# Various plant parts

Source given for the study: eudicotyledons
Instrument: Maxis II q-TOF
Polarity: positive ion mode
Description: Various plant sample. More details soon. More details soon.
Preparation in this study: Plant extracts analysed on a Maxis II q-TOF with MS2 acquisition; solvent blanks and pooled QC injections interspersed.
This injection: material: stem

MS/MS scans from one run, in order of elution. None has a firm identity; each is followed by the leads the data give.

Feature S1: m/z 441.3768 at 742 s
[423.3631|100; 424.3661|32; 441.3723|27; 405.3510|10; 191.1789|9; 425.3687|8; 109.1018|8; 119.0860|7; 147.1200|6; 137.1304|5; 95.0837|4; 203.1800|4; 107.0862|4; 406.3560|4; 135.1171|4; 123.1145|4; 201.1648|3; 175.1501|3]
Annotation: Likely formula C30H48O2 ([M+H]+, ion C30H49O2+).
Peaks:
  441.3723 = precursor
  423.3631 = C30H47O+ (H2O lost)
  405.3510 = C30H45+ (2 H2O lost)
  191.1789 = C14H23+
  137.1304 = C10H17+
  119.0860 = C9H11+
  109.1018 = C8H13+

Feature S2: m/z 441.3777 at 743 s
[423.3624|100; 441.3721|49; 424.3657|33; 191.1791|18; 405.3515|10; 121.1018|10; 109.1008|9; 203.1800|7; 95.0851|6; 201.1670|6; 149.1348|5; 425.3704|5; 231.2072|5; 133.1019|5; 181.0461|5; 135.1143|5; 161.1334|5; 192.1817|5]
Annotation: Likely formula C30H48O2 ([M+H]+, ion C30H49O2+).
Peaks:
  441.3721 = precursor
  423.3624 = C30H47O+ (H2O lost)
  405.3515 = C30H45+ (2 H2O lost)
  203.1800 = C15H23+
  191.1791 = C14H23+
  161.1334 = C12H17+
  133.1019 = C10H13+
  109.1008 = C8H13+
  95.0851 = C7H11+

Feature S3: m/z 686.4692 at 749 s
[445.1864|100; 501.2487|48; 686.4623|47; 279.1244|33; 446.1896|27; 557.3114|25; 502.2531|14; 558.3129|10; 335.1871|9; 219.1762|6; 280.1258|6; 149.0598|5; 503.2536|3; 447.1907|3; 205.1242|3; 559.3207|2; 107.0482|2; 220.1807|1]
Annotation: Best ion formula, uncertain: C40H64NO8+. This scan alone may not settle the call.
Peaks:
  686.4623 = precursor
  557.3114 = C32H45O8+
  501.2487 = C28H37O8+
  445.1864 = C24H29O8+
  219.1762 = C15H23O+
  149.0598 = C9H9O2+

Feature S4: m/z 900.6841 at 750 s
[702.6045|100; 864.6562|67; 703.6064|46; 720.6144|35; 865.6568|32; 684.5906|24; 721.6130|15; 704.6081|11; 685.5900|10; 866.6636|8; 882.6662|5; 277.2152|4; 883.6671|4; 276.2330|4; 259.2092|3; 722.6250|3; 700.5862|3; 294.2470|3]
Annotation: A weak lead: HexCer 44:3;O6, C50H93NO12, [M+H]+.
Peaks:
  882.6662 = C50H92NO11+ (H2O lost)
  864.6562 = C50H90NO10+ (2 H2O lost)
  720.6144 = C44H82NO6+
  702.6045 = C44H80NO5+
  685.5900 = C41H81O7+
  277.2152 = C18H29O2+

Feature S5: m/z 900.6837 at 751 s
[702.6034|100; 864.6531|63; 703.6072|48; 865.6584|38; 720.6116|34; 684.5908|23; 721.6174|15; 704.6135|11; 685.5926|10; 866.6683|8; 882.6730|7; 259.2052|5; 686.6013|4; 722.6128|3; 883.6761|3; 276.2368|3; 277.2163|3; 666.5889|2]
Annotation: A weak lead: HexCer 44:3;O6, C50H93NO12, [M+H]+.
Peaks:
  882.6730 = C50H92NO11+ (H2O lost)
  864.6531 = C50H90NO10+ (2 H2O lost)
  720.6116 = C44H82NO6+
  702.6034 = C44H80NO5+
  259.2052 = C18H27O+

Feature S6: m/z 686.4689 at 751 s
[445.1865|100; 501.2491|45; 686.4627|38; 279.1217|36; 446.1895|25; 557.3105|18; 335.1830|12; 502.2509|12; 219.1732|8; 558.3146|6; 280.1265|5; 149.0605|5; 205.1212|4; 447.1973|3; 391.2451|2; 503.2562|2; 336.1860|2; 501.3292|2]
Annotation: Likely formula C40H60O8 ([M+NH4]+, ion C40H64NO8+). This scan alone may not settle the call.
Structure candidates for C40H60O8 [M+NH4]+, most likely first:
  CC(C)(C)c1cc(CCC(=O)OCC2(COC(=O)CCc3cc(C(C)(C)C)c(O)c(C(C)(C)C)c3)COCOC2)cc(C(C)(C)C)c1O (in silico): 11%
  CC(COC=O)(COC(=O)CCc1cc(C(C)(C)C)c(O)c(C(C)(C)C)c1)COC(=O)CCc1cc(C(C)(C)C)c(O)c(C(C)(C)C)c1: 8%
  none of these: 81%
Peaks:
  686.4627 = precursor
  557.3105 = C32H45O8+
  501.2491 = C28H37O8+
  445.1865 = C24H29O8+
  335.1830 = C19H27O5+
  279.1217 = C15H19O5+
  219.1732 = C15H23O+
  149.0605 = C9H9O2+

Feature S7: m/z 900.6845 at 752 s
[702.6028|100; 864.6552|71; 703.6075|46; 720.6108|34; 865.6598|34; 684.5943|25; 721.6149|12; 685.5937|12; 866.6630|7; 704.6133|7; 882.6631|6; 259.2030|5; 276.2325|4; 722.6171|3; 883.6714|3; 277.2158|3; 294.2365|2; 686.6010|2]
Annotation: A weak lead: HexCer 44:3;O6, C50H93NO12, [M+H]+.
Peaks:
  882.6631 = C50H92NO11+ (H2O lost)
  864.6552 = C50H90NO10+ (2 H2O lost)
  720.6108 = C44H82NO6+
  702.6028 = C44H80NO5+
  685.5937 = C41H81O7+
  259.2030 = C18H27O+

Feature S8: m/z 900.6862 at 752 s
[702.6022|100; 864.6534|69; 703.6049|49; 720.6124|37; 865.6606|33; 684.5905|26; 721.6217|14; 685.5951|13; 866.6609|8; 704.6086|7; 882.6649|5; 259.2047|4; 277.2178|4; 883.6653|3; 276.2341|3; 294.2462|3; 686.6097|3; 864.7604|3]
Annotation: A weak lead: HexCer 44:3;O6, C50H93NO12, [M+H]+.
Peaks:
  882.6649 = C50H92NO11+ (H2O lost)
  864.6534 = C50H90NO10+ (2 H2O lost)
  721.6217 = C41H85O9+
  720.6124 = C44H82NO6+
  702.6022 = C44H80NO5+
  685.5951 = C41H81O7+
  277.2178 = C18H29O2+
  259.2047 = C18H27O+

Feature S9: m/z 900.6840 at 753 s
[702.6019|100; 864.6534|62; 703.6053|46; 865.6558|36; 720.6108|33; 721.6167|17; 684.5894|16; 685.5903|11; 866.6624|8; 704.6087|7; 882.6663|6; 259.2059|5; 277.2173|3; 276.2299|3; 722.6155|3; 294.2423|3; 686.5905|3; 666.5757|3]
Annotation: A weak lead: HexCer 44:3;O6, C50H93NO12, [M+H]+.
Peaks:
  882.6663 = C50H92NO11+ (H2O lost)
  864.6534 = C50H90NO10+ (2 H2O lost)
  720.6108 = C44H82NO6+
  702.6019 = C44H80NO5+
  685.5903 = C41H81O7+
  259.2059 = C18H27O+

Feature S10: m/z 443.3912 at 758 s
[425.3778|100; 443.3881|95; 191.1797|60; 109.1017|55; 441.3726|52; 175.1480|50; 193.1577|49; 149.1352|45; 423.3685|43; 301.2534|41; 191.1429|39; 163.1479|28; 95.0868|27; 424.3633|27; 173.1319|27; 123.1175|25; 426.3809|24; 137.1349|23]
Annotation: Best ion formula, uncertain: C30H51O2+.
Peaks:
  443.3881 = precursor
  425.3778 = C30H49O+ (H2O lost)
  301.2534 = C21H33O+
  193.1577 = C13H21O+
  191.1797 = C14H23+
  191.1429 = C13H19O+
  175.1480 = C13H19+
  173.1319 = C13H17+
  163.1479 = C12H19+
  123.1175 = C9H15+
  109.1017 = C8H13+
  95.0868 = C7H11+

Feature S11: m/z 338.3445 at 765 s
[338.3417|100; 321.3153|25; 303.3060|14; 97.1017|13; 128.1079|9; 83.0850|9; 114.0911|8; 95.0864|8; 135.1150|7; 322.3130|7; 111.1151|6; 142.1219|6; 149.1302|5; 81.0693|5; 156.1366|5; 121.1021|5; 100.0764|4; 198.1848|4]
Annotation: Best ion formula, uncertain: C22H44NO+. This scan alone may not settle the call.
Peaks:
  338.3417 = precursor
  322.3130 = C21H40NO+ (CH4 lost)
  321.3153 = C22H41O+ (NH3 lost)
  303.3060 = C22H39+ (H2O + NH3 lost)
  198.1848 = C12H24NO+
  156.1366 = C9H18NO+
  142.1219 = C8H16NO+
  135.1150 = C10H15+
  128.1079 = C7H14NO+
  114.0911 = C6H12NO+
  111.1151 = C8H15+
  100.0764 = C5H10NO+
  97.1017 = C7H13+
  95.0864 = C7H11+
  83.0850 = C6H11+
  81.0693 = C6H9+

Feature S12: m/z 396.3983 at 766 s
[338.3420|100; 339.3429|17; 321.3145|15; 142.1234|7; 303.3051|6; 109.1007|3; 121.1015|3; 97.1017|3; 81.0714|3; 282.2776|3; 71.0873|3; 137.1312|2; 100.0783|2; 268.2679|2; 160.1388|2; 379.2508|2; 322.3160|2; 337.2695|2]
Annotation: Best ion formula, uncertain: C24H50N3O+. This ion alone may not settle the call.
Peaks:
  338.3420 = C22H44NO+ (C2H6N2 lost)
  321.3145 = C22H41O+ (C2H9N3 lost)
  303.3051 = C22H39+ (C2H11N3O lost)
  142.1234 = C8H16NO+

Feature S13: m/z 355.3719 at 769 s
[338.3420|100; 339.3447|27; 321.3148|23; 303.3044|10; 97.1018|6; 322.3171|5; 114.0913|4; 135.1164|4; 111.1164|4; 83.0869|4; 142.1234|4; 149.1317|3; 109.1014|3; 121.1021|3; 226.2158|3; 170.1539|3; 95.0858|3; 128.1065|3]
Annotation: Losses from the precursor: NH3 to 338.3420. Candidate ion formulas, none certain: C22H47N2O+, score 0.52. The first would be C22H46N2O as [M+H]+. Under C22H47N2O+: assigned ions: 338.3420 C22H44NO+, 97.1018 C7H13+. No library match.

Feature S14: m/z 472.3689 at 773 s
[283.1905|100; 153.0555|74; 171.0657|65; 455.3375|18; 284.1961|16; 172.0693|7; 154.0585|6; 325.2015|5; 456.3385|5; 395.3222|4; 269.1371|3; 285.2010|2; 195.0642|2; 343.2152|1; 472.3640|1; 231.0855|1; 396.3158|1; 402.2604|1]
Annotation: Best ion formula, uncertain: C26H50NO6+. This scan alone may not settle the call.
Peaks:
  472.3640 = precursor
  455.3375 = C26H47O6+ (NH3 lost)
  283.1905 = C16H27O4+
  171.0657 = C8H11O4+
  153.0555 = C8H9O3+

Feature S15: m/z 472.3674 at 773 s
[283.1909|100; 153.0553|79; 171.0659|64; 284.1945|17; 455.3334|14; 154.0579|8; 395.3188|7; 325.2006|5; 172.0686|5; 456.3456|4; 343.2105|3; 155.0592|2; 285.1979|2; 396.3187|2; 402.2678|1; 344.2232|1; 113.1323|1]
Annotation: Best ion formula, uncertain: C26H50NO6+. This scan alone may not settle the call.
Peaks:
  455.3334 = C26H47O6+ (NH3 lost)
  395.3188 = C24H43O4+ (C2H7NO2 lost)
  283.1909 = C16H27O4+
  171.0659 = C8H11O4+
  153.0553 = C8H9O3+

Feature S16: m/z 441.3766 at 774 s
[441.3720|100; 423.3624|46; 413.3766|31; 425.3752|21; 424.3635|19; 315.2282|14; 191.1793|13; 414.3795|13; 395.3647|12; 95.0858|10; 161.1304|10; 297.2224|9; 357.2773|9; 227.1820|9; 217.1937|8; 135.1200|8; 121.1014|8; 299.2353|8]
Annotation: Best ion formula, uncertain: C30H49O2+.
Peaks:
  441.3720 = precursor
  423.3624 = C30H47O+ (H2O lost)
  413.3766 = C29H49O+ (CO lost)
  395.3647 = C29H47+ (CH2O2 lost)
  357.2773 = C24H37O2+ (C6H12 lost)
  315.2282 = C21H31O2+
  299.2353 = C21H31O+
  297.2224 = C21H29O+
  217.1937 = C16H25+
  191.1793 = C14H23+
  161.1304 = C12H17+
  95.0858 = C7H11+

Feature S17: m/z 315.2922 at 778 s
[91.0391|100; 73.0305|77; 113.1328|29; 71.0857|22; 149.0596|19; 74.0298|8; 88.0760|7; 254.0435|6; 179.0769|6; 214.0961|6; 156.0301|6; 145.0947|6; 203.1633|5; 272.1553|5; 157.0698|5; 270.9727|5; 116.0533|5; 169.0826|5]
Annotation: Likely formula C19H38O3 ([M+H]+, ion C19H39O3+). This scan alone may not settle the call.
Peaks:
  203.1633 = C11H23O3+
  113.1328 = C8H17+
  91.0391 = C3H7O3+
  71.0857 = C5H11+

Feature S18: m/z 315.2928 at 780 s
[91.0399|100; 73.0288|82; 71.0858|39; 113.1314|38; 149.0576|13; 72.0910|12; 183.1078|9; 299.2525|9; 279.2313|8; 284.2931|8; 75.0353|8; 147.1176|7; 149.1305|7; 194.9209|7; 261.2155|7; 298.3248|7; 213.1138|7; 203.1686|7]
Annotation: Likely formula C19H38O3 ([M+H]+, ion C19H39O3+). This scan alone may not settle the call.
Peaks:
  147.1176 = C11H15+
  113.1314 = C8H17+
  91.0399 = C3H7O3+
  73.0288 = C3H5O2+
  71.0858 = C5H11+

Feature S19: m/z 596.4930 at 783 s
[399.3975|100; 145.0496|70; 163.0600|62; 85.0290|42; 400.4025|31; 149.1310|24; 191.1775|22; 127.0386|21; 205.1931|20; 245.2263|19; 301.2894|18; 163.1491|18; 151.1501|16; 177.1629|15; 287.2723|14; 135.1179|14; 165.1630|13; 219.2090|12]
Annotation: [M+NH4]+ of C35H62O6; a weak lead is CCC(CCC(C)C1CCC2C3CCC4CC(OC5OC(CO)C(O)C(O)C5O)CCC4(C)C3CCC12C)C(C)C or something close to it. Likely class: Steroids and steroid derivatives.
Structure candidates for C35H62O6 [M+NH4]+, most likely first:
  CCC(CCC(C)C1CCC2C3CCC4CC(OC5OC(CO)C(O)C(O)C5O)CCC4(C)C3CCC12C)C(C)C: 20%
  none of these: 80%
Peaks:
  399.3975 = C29H51+
  301.2894 = C22H37+
  287.2723 = C21H35+
  245.2263 = C18H29+
  219.2090 = C16H27+
  205.1931 = C15H25+
  191.1775 = C14H23+
  177.1629 = C13H21+
  165.1630 = C12H21+
  163.1491 = C12H19+
  163.0600 = C6H11O5+
  145.0496 = C6H9O4+
  135.1179 = C10H15+
  127.0386 = C6H7O3+
  85.0290 = C4H5O2+

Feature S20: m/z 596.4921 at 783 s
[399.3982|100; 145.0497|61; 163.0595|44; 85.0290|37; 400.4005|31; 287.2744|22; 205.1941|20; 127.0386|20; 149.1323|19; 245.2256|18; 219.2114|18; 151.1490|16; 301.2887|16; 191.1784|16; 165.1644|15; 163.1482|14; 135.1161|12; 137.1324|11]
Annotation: [M+NH4]+ of C35H62O6; a weak lead is CCC(CCC(C)C1CCC2C3CCC4CC(OC5OC(CO)C(O)C(O)C5O)CCC4(C)C3CCC12C)C(C)C or something close to it. Likely class: Steroids and steroid derivatives.
Structure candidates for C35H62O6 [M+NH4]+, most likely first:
  CCC(CCC(C)C1CCC2C3CCC4CC(OC5OC(CO)C(O)C(O)C5O)CCC4(C)C3CCC12C)C(C)C: 20%
  none of these: 80%
Peaks:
  399.3982 = C29H51+
  301.2887 = C22H37+
  287.2744 = C21H35+
  245.2256 = C18H29+
  219.2114 = C16H27+
  205.1941 = C15H25+
  191.1784 = C14H23+
  165.1644 = C12H21+
  163.1482 = C12H19+
  163.0595 = C6H11O5+
  151.1490 = C11H19+
  145.0497 = C6H9O4+
  137.1324 = C10H17+
  135.1161 = C10H15+
  127.0386 = C6H7O3+
  85.0290 = C4H5O2+

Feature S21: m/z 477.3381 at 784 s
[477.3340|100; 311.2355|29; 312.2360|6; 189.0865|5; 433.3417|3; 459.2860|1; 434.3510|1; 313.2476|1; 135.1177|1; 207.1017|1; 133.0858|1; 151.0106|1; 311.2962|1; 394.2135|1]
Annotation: Likely formula C30H46O3 ([M+Na]+, ion C30H46NaO3+). This ion alone may not settle the call.
Peaks:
  477.3340 = precursor
  433.3417 = C29H46NaO+ (CO2 lost)
  189.0865 = C10H14NaO2+

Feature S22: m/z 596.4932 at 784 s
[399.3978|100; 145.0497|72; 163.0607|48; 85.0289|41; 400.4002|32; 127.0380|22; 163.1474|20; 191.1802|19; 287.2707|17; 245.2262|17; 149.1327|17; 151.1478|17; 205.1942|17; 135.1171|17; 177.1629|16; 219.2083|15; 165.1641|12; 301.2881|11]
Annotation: [M+NH4]+ of C35H62O6; a weak lead is CCC(CCC(C)C1CCC2C3CCC4CC(OC5OC(CO)C(O)C(O)C5O)CCC4(C)C3CCC12C)C(C)C or something close to it. Likely class: Steroids and steroid derivatives.
Structure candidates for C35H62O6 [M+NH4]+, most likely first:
  CCC(CCC(C)C1CCC2C3CCC4CC(OC5OC(CO)C(O)C(O)C5O)CCC4(C)C3CCC12C)C(C)C: 20%
  none of these: 80%
Peaks:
  399.3978 = C29H51+
  301.2881 = C22H37+
  287.2707 = C21H35+
  245.2262 = C18H29+
  219.2083 = C16H27+
  205.1942 = C15H25+
  191.1802 = C14H23+
  177.1629 = C13H21+
  165.1641 = C12H21+
  163.1474 = C12H19+
  163.0607 = C6H11O5+
  151.1478 = C11H19+
  145.0497 = C6H9O4+
  135.1171 = C10H15+
  127.0380 = C6H7O3+
  85.0289 = C4H5O2+

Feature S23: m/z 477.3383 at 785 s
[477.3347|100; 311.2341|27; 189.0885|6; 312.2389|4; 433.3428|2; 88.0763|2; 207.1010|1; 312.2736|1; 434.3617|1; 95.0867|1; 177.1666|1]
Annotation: Likely formula C30H46O3 ([M+Na]+, ion C30H46NaO3+). This ion alone may not settle the call.
Peaks:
  477.3347 = precursor
  433.3428 = C29H46NaO+ (CO2 lost)

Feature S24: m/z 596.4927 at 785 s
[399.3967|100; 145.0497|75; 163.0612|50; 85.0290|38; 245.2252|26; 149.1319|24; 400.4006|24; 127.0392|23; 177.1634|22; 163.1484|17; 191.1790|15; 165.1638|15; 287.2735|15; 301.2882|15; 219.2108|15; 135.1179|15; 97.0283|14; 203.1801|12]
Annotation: [M+NH4]+ of C35H62O6; a weak lead is CCC(CCC(C)C1CCC2C3CCC4CC(OC5OC(CO)C(O)C(O)C5O)CCC4(C)C3CCC12C)C(C)C or something close to it. Likely class: Steroids and steroid derivatives.
Structure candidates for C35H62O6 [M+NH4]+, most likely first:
  CCC(CCC(C)C1CCC2C3CCC4CC(OC5OC(CO)C(O)C(O)C5O)CCC4(C)C3CCC12C)C(C)C: 20%
  none of these: 80%
Peaks:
  399.3967 = C29H51+
  301.2882 = C22H37+
  287.2735 = C21H35+
  245.2252 = C18H29+
  219.2108 = C16H27+
  203.1801 = C15H23+
  191.1790 = C14H23+
  177.1634 = C13H21+
  165.1638 = C12H21+
  163.1484 = C12H19+
  163.0612 = C6H11O5+
  145.0497 = C6H9O4+
  135.1179 = C10H15+
  127.0392 = C6H7O3+
  97.0283 = C5H5O2+
  85.0290 = C4H5O2+

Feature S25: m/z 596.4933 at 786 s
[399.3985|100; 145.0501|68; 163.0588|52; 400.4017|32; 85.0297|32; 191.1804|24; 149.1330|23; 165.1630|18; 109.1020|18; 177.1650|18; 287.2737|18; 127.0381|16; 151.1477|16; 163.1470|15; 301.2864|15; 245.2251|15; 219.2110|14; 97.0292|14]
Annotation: [M+NH4]+ of C35H62O6; a weak lead is CCC(CCC(C)C1CCC2C3CCC4CC(OC5OC(CO)C(O)C(O)C5O)CCC4(C)C3CCC12C)C(C)C or something close to it. Likely class: Steroids and steroid derivatives.
Structure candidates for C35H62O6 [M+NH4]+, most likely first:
  CCC(CCC(C)C1CCC2C3CCC4CC(OC5OC(CO)C(O)C(O)C5O)CCC4(C)C3CCC12C)C(C)C: 20%
  none of these: 80%
Peaks:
  399.3985 = C29H51+
  301.2864 = C22H37+
  287.2737 = C21H35+
  245.2251 = C18H29+
  219.2110 = C16H27+
  191.1804 = C14H23+
  177.1650 = C13H21+
  165.1630 = C12H21+
  163.1470 = C12H19+
  163.0588 = C6H11O5+
  151.1477 = C11H19+
  145.0501 = C6H9O4+
  127.0381 = C6H7O3+
  109.1020 = C8H13+
  97.0292 = C5H5O2+
  85.0297 = C4H5O2+
